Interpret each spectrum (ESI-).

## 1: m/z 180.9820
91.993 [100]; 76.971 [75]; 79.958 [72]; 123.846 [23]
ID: Reads as inorganic or metal-containing ion. This scan alone may not settle the call. Retention time: 7.0 min. Collision energy 53.

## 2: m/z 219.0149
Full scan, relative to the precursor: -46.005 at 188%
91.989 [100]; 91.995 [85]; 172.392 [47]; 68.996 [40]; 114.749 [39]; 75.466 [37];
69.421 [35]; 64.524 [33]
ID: Ion formula probably C7H7O8-. This ion alone may not settle the call. Some main peaks are unassigned, so the spectrum may be mixed. Retention time: 7.0 min. Collision energy 53.

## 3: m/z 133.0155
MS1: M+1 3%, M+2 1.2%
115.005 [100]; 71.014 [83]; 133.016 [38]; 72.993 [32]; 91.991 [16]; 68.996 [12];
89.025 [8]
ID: Ion formula probably C5HN4O-. This scan alone may not settle the call. Some main peaks are unassigned, so the spectrum may be mixed. Retention time: 6.7 min. Collision energy 53.

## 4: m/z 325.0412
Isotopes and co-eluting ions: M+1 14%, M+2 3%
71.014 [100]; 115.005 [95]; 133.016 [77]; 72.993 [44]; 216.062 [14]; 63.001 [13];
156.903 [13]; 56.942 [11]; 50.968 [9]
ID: By mass alone: 72.993 C2HO3-, 71.014 C3H3O2-. Retention time: 7.1 min. Collision energy 53.

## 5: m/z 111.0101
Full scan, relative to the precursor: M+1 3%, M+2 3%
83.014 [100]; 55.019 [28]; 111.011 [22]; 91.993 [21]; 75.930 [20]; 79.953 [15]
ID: Mass differences fit CO to 83.014. By mass alone: 83.014 C4H3O2-, 55.019 C3H3O-. Retention time: 7.1 min. Collision energy 53.

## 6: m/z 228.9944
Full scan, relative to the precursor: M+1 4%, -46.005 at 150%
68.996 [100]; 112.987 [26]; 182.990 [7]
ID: Ion formula probably C4H3F6O4-. Retention time: 7.0 min. Collision energy 53.
Peaks: 182.990 = C3HF6O2- (loss of CH2O2); 68.996 = CF3-

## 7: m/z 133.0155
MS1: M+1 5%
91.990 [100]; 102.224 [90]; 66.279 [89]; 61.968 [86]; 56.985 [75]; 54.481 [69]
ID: Ion formula probably C5HN4O-. This scan alone may not settle the call. Some main peaks are unassigned, so the spectrum may be mixed. Retention time: 6.6 min. Collision energy 53.

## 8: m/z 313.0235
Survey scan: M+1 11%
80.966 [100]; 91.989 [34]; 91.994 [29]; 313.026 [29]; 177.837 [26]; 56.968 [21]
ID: Reads as inorganic or metal-containing ion. Retention time: 7.1 min. Collision energy 53.

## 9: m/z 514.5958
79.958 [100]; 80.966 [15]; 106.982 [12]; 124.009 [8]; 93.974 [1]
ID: Reads as inorganic or metal-containing ion. The spectrum may be mixed. Retention time: 6.9 min. Collision energy 53.

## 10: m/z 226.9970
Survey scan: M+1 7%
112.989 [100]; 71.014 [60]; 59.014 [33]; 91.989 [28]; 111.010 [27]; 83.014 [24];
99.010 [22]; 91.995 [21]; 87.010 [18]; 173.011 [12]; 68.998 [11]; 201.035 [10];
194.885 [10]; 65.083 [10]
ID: Reads as magnesium adduct ion (MgC8H8O4Cl-). Retention time: 7.1 min. Collision energy 53.

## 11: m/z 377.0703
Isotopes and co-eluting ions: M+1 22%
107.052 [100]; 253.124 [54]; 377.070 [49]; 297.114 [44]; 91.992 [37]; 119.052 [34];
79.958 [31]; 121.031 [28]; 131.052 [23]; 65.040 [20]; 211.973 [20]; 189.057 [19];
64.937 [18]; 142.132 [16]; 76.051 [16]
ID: Ion formula probably C18H17O7S-. Retention time: 7.1 min. Collision energy 53.

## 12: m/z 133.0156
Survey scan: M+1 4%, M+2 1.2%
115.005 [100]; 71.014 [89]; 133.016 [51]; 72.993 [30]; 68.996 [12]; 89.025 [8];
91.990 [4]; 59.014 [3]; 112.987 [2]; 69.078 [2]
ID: Ion formula probably C5HN4O-. This scan alone may not settle the call. Retention time: 7.1 min. Collision energy 53.

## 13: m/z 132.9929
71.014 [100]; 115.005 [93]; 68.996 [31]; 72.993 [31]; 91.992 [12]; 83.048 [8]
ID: By mass alone: 71.014 C3H3O2-. The spectrum may be mixed. Retention time: 6.9 min. Collision energy 53.

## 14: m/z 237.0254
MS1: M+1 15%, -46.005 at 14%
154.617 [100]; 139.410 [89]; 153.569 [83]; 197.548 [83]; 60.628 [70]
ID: Ion formula probably C7H9O9-. This ion alone may not settle the call. Some main peaks are unassigned, so the spectrum may be mixed. Retention time: 6.8 min. Collision energy 53.

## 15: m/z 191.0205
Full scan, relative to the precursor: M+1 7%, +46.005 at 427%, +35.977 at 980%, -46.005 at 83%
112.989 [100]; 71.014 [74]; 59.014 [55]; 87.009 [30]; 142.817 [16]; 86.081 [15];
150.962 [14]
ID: By mass alone: 71.014 C3H3O2-, 59.014 C2H3O2-. Retention time: 7.1 min. Collision energy 53.

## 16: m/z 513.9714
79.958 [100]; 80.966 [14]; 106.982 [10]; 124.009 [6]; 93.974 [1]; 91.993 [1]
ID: Reads as inorganic or metal-containing ion. The spectrum may be mixed. Retention time: 7.0 min. Collision energy 53.

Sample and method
Source: Mus musculus
Acquired on: Thermo Q Exactive Orbitrap
Sample: treatment: vehicle (saline); time: 4 h after injection; material: duodenum intestinal content; treatment group: Vehicle; sample source: Intestinal content; chromatography: HILIC; Merck SeQuant ZIC-HILIC (150 x 2.1 mm, 5 µm)
Project: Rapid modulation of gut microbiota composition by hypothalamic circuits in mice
